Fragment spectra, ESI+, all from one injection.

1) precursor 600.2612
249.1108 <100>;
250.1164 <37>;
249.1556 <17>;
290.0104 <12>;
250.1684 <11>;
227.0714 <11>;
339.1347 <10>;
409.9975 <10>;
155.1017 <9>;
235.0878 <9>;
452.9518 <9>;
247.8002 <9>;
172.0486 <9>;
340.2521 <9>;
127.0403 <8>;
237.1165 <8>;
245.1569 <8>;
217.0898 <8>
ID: Ion C28H42NO13+, likely [M+NH4]+ of C28H38O13; structure open. (p = 0.84). Retention time: 210 s.
Possible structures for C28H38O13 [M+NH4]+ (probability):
  Lyoniresinol 9'-glucoside, COc1cc(C2c3c(cc(OC)c(O)c3OC)CC(CO)C2COC2OC(CO)C(O)C(O)C2O)cc(OC)c1O 30%
  other 70%

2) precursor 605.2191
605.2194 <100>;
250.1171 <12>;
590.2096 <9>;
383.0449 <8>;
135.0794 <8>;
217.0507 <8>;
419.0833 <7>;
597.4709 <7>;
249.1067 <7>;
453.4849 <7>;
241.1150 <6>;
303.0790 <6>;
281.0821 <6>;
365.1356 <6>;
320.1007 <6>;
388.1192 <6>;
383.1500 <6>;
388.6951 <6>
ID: The ion is C28H38NaO13+. This ion alone may not settle the call. Retention time: 211 s.

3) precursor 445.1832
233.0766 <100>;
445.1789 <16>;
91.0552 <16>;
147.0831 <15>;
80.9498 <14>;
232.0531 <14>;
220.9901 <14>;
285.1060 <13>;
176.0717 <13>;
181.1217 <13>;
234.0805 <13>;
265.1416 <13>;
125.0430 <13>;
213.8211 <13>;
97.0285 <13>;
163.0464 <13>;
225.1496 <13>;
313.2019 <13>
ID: Best ion formula, uncertain: C22H30NaO8+. A better scan would help confirm this. Retention time: 236 s.

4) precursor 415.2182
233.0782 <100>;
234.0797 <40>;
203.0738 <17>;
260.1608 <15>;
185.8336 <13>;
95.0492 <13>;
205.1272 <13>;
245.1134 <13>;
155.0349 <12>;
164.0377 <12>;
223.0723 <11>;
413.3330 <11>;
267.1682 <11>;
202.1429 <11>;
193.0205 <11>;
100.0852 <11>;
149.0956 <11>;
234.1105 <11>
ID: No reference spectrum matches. Formula: undetermined. Fragments with one fitting formula: 155.0349 C7H7O4+. Retention time: 250 s.

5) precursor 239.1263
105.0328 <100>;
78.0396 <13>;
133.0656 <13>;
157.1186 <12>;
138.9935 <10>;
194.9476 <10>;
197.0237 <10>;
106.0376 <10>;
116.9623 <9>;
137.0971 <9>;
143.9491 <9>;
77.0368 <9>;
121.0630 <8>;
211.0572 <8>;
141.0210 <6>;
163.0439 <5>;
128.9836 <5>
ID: Best ion formula, uncertain: C13H19O4+. A better scan would help confirm this. (p = 0.77). Retention time: 288 s.

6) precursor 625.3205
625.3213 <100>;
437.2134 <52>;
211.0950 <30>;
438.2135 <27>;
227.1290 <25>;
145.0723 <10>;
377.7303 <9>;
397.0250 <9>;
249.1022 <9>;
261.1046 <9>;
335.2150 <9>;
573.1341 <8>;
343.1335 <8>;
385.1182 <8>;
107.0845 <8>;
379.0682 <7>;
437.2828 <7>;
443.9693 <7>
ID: Best ion formula, uncertain: C30H50NaO12+. This ion alone may not settle the call. Retention time: 373 s.

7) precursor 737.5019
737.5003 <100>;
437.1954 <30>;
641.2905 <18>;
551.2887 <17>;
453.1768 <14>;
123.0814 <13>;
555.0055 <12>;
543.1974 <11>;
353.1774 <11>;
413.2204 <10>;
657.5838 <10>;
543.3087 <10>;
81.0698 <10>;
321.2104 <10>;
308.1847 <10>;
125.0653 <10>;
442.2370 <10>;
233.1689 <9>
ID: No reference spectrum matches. Formula: undetermined. Fragments with one fitting formula: 123.0814 C8H11O+, 81.0698 C6H9+. Retention time: 373 s.

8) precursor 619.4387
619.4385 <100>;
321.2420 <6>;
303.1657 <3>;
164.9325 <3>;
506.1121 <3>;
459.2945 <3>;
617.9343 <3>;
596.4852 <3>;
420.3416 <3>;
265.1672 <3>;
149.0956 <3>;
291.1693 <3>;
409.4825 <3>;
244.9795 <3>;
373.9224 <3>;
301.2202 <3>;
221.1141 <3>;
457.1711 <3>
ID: Best ion formula, uncertain: C31H64NaO10+. This ion alone may not settle the call. Retention time: 465 s.

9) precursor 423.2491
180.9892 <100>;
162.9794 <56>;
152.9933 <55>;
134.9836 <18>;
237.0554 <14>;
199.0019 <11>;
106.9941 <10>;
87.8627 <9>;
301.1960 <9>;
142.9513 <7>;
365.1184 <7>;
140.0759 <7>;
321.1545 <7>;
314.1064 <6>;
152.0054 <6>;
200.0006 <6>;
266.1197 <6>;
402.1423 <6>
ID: Ion C20H40O7P+, likely [M+H]+ of C20H39O7P; structure open. A better scan would help confirm this. (p = 0.71). Retention time: 474 s.
Possible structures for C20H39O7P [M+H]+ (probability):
  dibutyl 2-dibutoxyphosphorylbutanedioate, CCCCOC(=O)CC(C(=O)OCCCC)P(=O)(OCCCC)OCCCC 11%
  (1,4-dioctoxy-1,4-dioxobutan-2-yl)phosphonic acid, CCCCCCCCOC(=O)CC(C(=O)OCCCCCCCC)P(=O)(O)O 3%
  other 86%

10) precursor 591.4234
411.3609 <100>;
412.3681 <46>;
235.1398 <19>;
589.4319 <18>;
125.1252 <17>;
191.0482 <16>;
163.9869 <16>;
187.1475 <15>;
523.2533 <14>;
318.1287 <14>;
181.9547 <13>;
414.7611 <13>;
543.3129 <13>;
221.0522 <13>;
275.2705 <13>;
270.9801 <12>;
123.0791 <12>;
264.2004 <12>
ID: The ion is C35H59O7+. Much of the strong signal is not assigned to this ion. Retention time: 504 s.

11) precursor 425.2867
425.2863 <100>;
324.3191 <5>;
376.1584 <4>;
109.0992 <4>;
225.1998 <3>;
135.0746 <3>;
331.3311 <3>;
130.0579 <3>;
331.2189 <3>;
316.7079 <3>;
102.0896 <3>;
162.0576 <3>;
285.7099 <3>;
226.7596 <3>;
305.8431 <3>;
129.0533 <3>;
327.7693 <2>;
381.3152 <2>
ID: Best ion formula, uncertain: C22H42NaO6+. This ion alone may not settle the call. Retention time: 520 s.

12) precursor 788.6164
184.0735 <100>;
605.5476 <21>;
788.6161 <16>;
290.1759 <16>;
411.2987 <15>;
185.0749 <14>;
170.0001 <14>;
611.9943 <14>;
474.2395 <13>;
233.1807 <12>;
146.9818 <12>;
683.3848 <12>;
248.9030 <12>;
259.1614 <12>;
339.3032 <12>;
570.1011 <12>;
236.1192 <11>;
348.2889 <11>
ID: Ion C44H87NO8P+, likely [M+H]+ of C44H86NO8P; structure open. Class: Glycerophospholipids. (p = 0.75). Retention time: 527 s.

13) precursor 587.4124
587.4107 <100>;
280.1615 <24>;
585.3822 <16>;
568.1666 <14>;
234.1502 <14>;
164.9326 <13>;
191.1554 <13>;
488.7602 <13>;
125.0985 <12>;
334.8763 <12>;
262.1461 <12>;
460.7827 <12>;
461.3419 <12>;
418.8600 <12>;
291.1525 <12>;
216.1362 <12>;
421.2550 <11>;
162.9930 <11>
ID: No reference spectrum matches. Formula: undetermined. Retention time: 534 s.

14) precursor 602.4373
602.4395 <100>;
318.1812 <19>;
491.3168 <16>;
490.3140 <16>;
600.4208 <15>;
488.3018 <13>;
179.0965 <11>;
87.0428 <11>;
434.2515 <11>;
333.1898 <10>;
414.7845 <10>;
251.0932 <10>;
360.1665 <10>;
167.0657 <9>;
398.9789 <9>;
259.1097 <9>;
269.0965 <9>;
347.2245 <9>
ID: Best ion formula, uncertain: C34H61NNaO6+. A better scan would help confirm this. Retention time: 629 s.

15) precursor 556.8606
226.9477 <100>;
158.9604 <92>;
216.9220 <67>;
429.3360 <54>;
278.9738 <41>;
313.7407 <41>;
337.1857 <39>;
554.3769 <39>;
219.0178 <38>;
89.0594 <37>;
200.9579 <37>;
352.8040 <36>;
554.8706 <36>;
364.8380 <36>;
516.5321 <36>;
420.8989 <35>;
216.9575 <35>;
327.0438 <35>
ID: Likely inorganic or metal-containing ion. (p = 0.65). Retention time: 752 s.

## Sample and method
Species: Mus musculus
Instrument: maXis
Preparation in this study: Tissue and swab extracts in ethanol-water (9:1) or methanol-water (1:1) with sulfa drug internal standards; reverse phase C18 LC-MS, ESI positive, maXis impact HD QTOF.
Extract: ethanol-water (9:1)
Method: extraction ethanol-water (9:1); C18 positive ESI
Health: healthy
Genotype: germ free
Sex: female
Study: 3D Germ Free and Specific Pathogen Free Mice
